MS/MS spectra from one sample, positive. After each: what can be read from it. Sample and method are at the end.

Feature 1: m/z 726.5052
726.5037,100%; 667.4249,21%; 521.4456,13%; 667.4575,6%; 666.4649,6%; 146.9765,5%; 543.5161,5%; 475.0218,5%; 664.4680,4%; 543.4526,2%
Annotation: Best ion formula, uncertain: C38H74NNaO8P+. Another ion of the same compound would help confirm this. tR 5.7 min.

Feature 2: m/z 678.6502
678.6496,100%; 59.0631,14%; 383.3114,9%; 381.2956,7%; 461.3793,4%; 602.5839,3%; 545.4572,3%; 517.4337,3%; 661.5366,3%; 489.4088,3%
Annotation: Unknown. tR 8.2 min.

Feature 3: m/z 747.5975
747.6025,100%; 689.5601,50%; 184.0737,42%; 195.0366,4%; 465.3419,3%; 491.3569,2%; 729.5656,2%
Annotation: Likely the lipid SM 36:1;O3 (C41H83N2O7P, [M+H]+). This scan alone may not settle the call. tR 5.7 min.

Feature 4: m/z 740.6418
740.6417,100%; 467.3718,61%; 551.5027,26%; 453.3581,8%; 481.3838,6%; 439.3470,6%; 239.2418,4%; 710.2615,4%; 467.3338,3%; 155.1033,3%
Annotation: Best ion formula, uncertain: C44H86NO7+. tR 8.5 min.

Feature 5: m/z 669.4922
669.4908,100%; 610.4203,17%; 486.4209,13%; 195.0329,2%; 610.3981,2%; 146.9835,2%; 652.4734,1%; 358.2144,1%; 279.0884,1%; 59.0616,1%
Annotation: Ion C35H71N2NaO6P+, likely [M+Na]+ of C35H71N2O6P; structure open. tR 4.5 min.

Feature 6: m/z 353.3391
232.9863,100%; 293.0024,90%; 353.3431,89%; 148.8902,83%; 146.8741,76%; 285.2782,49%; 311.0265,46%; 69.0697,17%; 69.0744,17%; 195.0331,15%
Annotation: Neutral losses: C5H8 to 285.2782. Low-mass fragments fit 69.0697 C5H9+. tR 5.2 min.

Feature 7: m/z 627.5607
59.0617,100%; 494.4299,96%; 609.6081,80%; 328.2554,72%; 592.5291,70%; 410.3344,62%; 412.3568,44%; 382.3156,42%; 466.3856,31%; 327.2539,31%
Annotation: Neutral losses: H2O + NH3 to 592.5291. tR 8.0 min.

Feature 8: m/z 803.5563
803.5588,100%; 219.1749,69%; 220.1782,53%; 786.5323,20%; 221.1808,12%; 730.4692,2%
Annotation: Best ion formula, uncertain: C48H73N4O6+. The selected precursor is its M+2 isotope peak. tR 5.8 min.

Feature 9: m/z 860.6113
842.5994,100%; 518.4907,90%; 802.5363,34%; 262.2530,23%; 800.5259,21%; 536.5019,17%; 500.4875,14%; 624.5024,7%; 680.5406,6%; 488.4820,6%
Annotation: A weak lead: Hex2Cer 34:2;O2, C46H85NO13, [M+H]+. tR 5.4 min.

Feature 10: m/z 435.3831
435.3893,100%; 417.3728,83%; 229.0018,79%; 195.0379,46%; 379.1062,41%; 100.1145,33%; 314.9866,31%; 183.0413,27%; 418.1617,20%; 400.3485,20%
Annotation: Best ion formula, uncertain: C28H51O3+. tR 4.1 min.

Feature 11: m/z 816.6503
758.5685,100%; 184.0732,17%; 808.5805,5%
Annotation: Ion C46H91NO8P+, likely [M+H]+ of C46H90NO8P; structure open. Class: Glycerophospholipids. tR 6.6 min.

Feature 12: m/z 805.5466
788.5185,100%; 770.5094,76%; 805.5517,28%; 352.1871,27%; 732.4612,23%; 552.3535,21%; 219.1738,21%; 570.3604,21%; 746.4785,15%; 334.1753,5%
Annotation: Neutral losses: H2O + NH3 to 770.5094, C3H9N to 746.4785. tR 5.1 min.

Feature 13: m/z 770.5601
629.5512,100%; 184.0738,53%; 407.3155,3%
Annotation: Best ion formula, uncertain: C43H79NO8P+. The selected precursor is its M+2 isotope peak. tR 7.3 min.

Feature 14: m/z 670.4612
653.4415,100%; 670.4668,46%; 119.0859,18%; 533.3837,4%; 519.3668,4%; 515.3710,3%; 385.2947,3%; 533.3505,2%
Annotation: Ion C40H64NO7+, likely [M+NH4]+ of C40H60O7; structure open. tR 5.5 min.
Chance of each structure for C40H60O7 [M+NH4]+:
  0.30 CCCCCCCCCCCCCCCCCC(=O)OCC(O)C1OC(c2ccc(C)cc2)OC2COC(c3ccc(C)cc3)OC21
  0.03 CCCCCCCCCCCCCCCCCC(=O)OCC(O)C1OC(c2ccc(C)c(C)c2)OC2COC(c3ccccc3)OC21 (in silico)
  0.03 CCCCCCCCCCCCCCCC(=O)OCC(O)C1OC(c2ccc(CC)cc2)OC2COC(c3ccc(CC)cc3)OC21 (in silico)
  0.64 not listed

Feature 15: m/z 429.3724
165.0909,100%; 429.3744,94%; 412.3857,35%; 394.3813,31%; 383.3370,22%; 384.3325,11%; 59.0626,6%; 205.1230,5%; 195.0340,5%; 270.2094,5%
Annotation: Best ion formula, uncertain: C29H49O2+. tR 3.7 min.

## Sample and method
Species: Homo sapiens
Study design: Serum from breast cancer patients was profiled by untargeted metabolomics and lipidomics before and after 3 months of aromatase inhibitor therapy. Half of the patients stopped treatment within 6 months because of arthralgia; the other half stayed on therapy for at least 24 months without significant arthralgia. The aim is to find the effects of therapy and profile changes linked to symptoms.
Time: 3 months
Material: serum
Clinical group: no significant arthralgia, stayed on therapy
Treatment: aromatase inhibitor therapy
Method: positive mode
Data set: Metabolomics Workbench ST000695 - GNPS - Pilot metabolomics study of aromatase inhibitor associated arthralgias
